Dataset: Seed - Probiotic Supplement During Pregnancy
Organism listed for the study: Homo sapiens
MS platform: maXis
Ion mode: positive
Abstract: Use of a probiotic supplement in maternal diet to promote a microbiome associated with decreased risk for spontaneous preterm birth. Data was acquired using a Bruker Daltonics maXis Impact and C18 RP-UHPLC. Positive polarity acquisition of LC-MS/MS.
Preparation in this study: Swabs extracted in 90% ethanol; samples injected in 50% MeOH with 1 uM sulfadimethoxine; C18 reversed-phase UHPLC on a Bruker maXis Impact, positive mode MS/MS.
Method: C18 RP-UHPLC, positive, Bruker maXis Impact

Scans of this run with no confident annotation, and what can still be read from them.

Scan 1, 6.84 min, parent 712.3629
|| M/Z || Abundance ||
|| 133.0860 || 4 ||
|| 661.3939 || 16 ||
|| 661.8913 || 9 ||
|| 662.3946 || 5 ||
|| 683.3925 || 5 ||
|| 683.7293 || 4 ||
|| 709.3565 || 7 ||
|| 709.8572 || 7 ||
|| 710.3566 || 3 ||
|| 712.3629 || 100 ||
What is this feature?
Not annotated.

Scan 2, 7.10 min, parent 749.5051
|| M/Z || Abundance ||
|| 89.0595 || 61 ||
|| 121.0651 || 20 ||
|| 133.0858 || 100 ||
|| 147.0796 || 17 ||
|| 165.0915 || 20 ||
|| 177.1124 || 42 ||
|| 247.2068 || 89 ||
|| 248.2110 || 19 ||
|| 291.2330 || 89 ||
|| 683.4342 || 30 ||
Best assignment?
Ranked ion formulas (unconfirmed): C39H73O13+, score 0.21. By mass alone: 89.0595 C4H9O2+. Possible markers: 89.0595 (polyethylene glycol unit).

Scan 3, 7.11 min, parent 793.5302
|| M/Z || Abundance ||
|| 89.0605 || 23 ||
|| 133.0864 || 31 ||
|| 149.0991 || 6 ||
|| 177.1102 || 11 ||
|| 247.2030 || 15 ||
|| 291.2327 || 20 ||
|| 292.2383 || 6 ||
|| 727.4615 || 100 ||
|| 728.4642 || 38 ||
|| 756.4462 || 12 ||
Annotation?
Likely formula C41H76O14 ([M+H]+, ion C41H77O14+). (p = 0.74).
Ranked candidates for C41H76O14 [M+H]+: CCCCCCCCCc1ccc(OCCOCCOCCOCCOCCOCCOCCOCCOCCOCCOCCOCCOCCO)cc1, p=0.39; not listed, p=0.61
